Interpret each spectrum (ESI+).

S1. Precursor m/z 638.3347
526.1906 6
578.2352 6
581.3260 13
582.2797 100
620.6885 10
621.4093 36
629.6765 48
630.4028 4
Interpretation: Composition C33H54NO7P2+; not identified further. This ion alone may not settle the call. RT 737 s.

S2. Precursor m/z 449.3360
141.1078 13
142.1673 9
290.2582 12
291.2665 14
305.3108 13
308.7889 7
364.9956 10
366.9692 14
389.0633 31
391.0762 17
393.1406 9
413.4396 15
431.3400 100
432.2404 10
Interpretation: Best ion formula, uncertain: C26H45N2O4+. A better scan would help confirm this. Some main peaks are unassigned, so the spectrum may be mixed. RT 750 s.

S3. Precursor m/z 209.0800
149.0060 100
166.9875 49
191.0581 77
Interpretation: Best ion formula, uncertain: C11H13O4+. Some main peaks are unassigned, so the spectrum may be mixed. RT 752 s.

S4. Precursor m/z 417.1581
117.0098 4
147.0204 6 C5H8O3P+
147.1167 9 C11H15+
165.0309 4
189.1636 2 C14H21+
210.9919 2 C5H9O5P2+
215.1427 3 C15H19O+
223.0517 3 C11H12O3P+
229.0022 15 C5H11O6P2+
279.1140 4 C15H20O3P+
305.0333 5 C11H15O6P2+
361.0959 12 C15H23O6P2+ (C4H8 lost)
361.1927 1
417.1582 100 C19H31O6P2+ precursor
Interpretation: Likely formula C19H30O6P2 ([M+H]+, ion C19H31O6P2+). RT 753 s.
Ranked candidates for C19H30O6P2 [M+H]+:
- CC(C)(C)c1ccc(OP2OCC3(COP(O)OC3)CO2)c(C(C)(C)C)c1, p=0.55
- none of these, p=0.45

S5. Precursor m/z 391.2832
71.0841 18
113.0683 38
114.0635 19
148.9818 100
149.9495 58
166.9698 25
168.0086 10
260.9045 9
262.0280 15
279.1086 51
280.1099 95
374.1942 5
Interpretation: Best ion formula, uncertain: C24H39O4+. A better scan would help confirm this. Some main peaks are unassigned, so the spectrum may be mixed. RT 763 s.

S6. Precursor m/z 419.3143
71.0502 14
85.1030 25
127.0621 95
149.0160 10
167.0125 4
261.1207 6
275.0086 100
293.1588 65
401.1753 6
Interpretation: Composition C26H43O4+; not identified further. A better scan would help confirm this. Some main peaks are unassigned, so the spectrum may be mixed. RT 768 s.

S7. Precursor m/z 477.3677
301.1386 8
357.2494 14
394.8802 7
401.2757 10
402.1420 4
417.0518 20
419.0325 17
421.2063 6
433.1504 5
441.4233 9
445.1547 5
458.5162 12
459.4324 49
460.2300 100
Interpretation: Best ion formula, uncertain: C28H49N2O4+. A better scan would help confirm this. Some main peaks are unassigned, so the spectrum may be mixed. RT 781 s.

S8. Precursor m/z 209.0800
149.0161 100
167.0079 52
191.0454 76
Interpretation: Composition C11H13O4+; not identified further. A better scan would help confirm this. Some main peaks are unassigned, so the spectrum may be mixed. RT 790 s.

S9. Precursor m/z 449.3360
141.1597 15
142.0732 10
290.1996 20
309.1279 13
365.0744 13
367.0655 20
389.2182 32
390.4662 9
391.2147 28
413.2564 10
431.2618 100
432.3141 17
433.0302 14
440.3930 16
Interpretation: Best ion formula, uncertain: C26H45N2O4+. A better scan would help confirm this. Some main peaks are unassigned, so the spectrum may be mixed. RT 803 s.

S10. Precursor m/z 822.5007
164.0066 6 C4H3N3NaO3+
219.1741 14 C15H23O+
241.1559 3 C15H22NaO+
282.1460 3 C16H21NNaO2+
325.1521 7 C17H22N2NaO3+
368.1576 25 C18H23N3NaO4+
370.1735 3 C18H25N3NaO4+
382.1735 4 C19H25N3NaO4+
386.1685 16
586.3244 33
601.3478 6 C36H50NaO6+
604.3355 14
766.4394 7 C44H61N3NaO7+ (C4H8 lost)
822.5020 100 C48H69N3NaO7+ precursor
Interpretation: Likely formula C48H69N3O7 ([M+Na]+, ion C48H69N3NaO7+). RT 807 s.
Ranked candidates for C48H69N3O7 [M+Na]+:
- CC(C)(C)c1cc(Cn2c(=O)n(Cc3cc(C(C)(C)C)c(O)c(C(C)(C)C)c3)c(=O)n(Cc3cc(C(C)(C)C)c(O)c(C(C)(C)CO)c3)c2=O)cc(C(C)(C)C)c1O (in silico), p=0.07
- CC(C)(C)c1cc(Cn2c(=O)n(Cc3cc(C(C)(C)C)c(O)c(C(C)(C)C)c3)c(=O)n(C(O)c3cc(C(C)(C)C)c(O)c(C(C)(C)C)c3)c2=O)cc(C(C)(C)C)c1O (in silico), p=0.04
- CC(C)(C)c1cc(Cn2c(=O)n(Cc3cc(C(C)(C)C)c(O)c(C(C)(C)C)c3)c(=O)n(Cc3cc(C(C)(C)C)c(O)c(C(C)(C)C)c3O)c2=O)cc(C(C)(C)C)c1O (in silico), p=0.04
- none of these, p=0.85

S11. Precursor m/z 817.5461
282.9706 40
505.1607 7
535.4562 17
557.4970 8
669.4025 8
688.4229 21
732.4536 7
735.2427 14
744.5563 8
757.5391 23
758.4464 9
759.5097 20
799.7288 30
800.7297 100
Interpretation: Best ion formula, uncertain: C48H73N4O7+. This ion alone may not settle the call. Some main peaks are unassigned, so the spectrum may be mixed. RT 809 s.

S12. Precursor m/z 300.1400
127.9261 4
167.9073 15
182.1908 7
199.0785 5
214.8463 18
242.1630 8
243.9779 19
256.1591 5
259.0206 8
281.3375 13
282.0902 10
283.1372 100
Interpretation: Candidate ion formulas, none certain: C18H22NOS+, score 0.10. RT 820 s.

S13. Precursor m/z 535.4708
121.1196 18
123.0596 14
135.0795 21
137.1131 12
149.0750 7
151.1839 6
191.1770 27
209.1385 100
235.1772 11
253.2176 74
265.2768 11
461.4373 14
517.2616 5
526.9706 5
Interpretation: Best ion formula, uncertain: C34H63O4+. A better scan would help confirm this. RT 829 s.

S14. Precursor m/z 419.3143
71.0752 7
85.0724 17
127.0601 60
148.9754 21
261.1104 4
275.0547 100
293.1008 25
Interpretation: Composition C26H43O4+; not identified further. A better scan would help confirm this. Some main peaks are unassigned, so the spectrum may be mixed. RT 833 s.

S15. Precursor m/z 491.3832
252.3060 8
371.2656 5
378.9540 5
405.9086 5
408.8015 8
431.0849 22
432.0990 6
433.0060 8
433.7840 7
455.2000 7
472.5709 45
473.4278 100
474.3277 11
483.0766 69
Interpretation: Best ion formula, uncertain: C29H51N2O4+. A better scan would help confirm this. Some main peaks are unassigned, so the spectrum may be mixed. RT 842 s.

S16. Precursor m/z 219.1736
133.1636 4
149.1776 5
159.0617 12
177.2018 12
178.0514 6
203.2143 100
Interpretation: Best ion formula, uncertain: C15H23O+. A better scan would help confirm this. Some main peaks are unassigned, so the spectrum may be mixed. RT 846 s.

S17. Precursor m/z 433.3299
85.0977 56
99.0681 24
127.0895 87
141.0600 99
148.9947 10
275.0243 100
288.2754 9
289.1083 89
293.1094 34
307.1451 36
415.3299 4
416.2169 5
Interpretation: Best ion formula, uncertain: C27H45O4+. A better scan would help confirm this. Some main peaks are unassigned, so the spectrum may be mixed. RT 850 s.

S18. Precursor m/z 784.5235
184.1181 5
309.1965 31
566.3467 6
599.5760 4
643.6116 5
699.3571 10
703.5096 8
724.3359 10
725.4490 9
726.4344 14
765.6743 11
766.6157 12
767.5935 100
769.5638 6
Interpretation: Best ion formula, uncertain: C48H70N3O6+. This ion alone may not settle the call. RT 853 s.

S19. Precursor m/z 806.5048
152.0065 6 C3H3N3NaO3+
219.1741 5 C15H23O+
241.1560 5 C15H22NaO+
370.1732 23 C18H25N3NaO4+
588.3403 16
806.5074 100 C48H69N3NaO6+ precursor
Interpretation: [M+Na]+ of C48H69N3O6; a weak lead is CC(C)Cc1cc(Cn2c(=O)n(Cc3cc(CC(C)C)c(O)c(C(C)(C)C)c3)c(=O)n(Cc3cc(CC(C)C)c(O)c(C(C)(C)C)c3)c2=O)cc(C(C)(C)C)c1O or something close to it. Likely class: Benzene and substituted derivatives. RT 856 s.
Ranked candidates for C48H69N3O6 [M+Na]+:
- Irganox 3114, CC(C)(C)c1cc(Cn2c(=O)n(Cc3cc(C(C)(C)C)c(O)c(C(C)(C)C)c3)c(=O)n(Cc3cc(C(C)(C)C)c(O)c(C(C)(C)C)c3)c2=O)cc(C(C)(C)C)c1O, p=0.30
- CC(C)Cc1cc(Cn2c(=O)n(Cc3cc(CC(C)C)c(O)c(C(C)(C)C)c3)c(=O)n(Cc3cc(CC(C)C)c(O)c(C(C)(C)C)c3)c2=O)cc(C(C)(C)C)c1O, p=0.03
- none of these, p=0.67

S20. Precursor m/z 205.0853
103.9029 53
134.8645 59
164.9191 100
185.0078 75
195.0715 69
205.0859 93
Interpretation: Best ion formula, uncertain: C12H13O3+. RT 861 s.

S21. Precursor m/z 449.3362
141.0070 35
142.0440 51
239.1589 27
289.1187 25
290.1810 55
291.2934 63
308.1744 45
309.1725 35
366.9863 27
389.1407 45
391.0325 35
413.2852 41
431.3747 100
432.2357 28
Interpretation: Best ion formula, uncertain: C26H45N2O4+. A better scan would help confirm this. Some main peaks are unassigned, so the spectrum may be mixed. RT 865 s.

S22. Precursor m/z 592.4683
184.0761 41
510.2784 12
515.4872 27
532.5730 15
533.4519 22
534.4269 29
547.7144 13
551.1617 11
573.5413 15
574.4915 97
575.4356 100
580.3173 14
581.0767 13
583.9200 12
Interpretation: Composition C32H67NO6P+; not identified further. A better scan would help confirm this. RT 871 s.

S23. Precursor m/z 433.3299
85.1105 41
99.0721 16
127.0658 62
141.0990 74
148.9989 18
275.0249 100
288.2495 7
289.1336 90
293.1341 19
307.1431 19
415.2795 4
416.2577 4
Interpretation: Best ion formula, uncertain: C27H45O4+. A better scan would help confirm this. Some main peaks are unassigned, so the spectrum may be mixed. RT 881 s.

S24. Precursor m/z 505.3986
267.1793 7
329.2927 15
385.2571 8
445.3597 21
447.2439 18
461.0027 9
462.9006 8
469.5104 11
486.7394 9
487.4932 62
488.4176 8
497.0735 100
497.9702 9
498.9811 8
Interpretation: Best ion formula, uncertain: C30H53N2O4+. A better scan would help confirm this. Some main peaks are unassigned, so the spectrum may be mixed. RT 893 s.

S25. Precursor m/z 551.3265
383.1397 28 C22H24O4P+
439.2021 100 C26H32O4P+
495.2645 16 C30H40O4P+ (C4H8 lost)
Interpretation: [M+H]+ of C34H47O4P; best candidate, uncertain: bis(2,4-ditert-butylphenyl) phenyl phosphate, CC(C)(C)c1ccc(OP(=O)(Oc2ccccc2)Oc2ccc(C(C)(C)C)cc2C(C)(C)C)c(C(C)(C)C)c1. Likely class: Organic phosphoric acids and derivatives. RT 907 s.
Ranked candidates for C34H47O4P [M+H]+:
- bis(2,4-ditert-butylphenyl) phenyl phosphate, CC(C)(C)c1ccc(OP(=O)(Oc2ccccc2)Oc2ccc(C(C)(C)C)cc2C(C)(C)C)c(C(C)(C)C)c1, p=0.55
- none of these, p=0.45

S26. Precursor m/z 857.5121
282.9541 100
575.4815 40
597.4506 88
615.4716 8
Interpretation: Composition C43H79NaO13P+; not identified further. A better scan would help confirm this. RT 916 s.

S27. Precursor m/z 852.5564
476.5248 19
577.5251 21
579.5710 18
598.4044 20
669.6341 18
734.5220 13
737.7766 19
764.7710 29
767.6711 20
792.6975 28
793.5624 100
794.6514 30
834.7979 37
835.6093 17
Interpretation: Best ion formula, uncertain: C43H83NO13P+. This ion alone may not settle the call. RT 917 s.

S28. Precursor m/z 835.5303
281.0608 4
356.1342 7
357.1083 5
555.3208 12
575.4305 100 C35H59O6+
576.1104 4
579.3263 17 C33H48NaO7+
650.5609 58
750.4988 14
776.2935 21
777.5377 6
817.6824 41
818.5963 22
826.8103 5
Interpretation: Best ion formula, uncertain: C48H76NaO10+. A better scan would help confirm this. RT 919 s.

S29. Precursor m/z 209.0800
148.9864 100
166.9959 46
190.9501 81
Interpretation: Likely formula C11H12O4 ([M+H]+, ion C11H13O4+). Some main peaks are unassigned, so the spectrum may be mixed. RT 922 s.

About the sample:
Sample origin: Homo sapiens
Mass spectrometer: LTQ Velos ETD
Study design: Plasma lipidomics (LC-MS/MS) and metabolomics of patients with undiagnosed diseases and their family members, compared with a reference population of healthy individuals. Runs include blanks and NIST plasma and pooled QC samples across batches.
Method: LC-MS/MS lipidomics, positive mode
Clinical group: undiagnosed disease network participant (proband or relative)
Material: blood plasma
Project: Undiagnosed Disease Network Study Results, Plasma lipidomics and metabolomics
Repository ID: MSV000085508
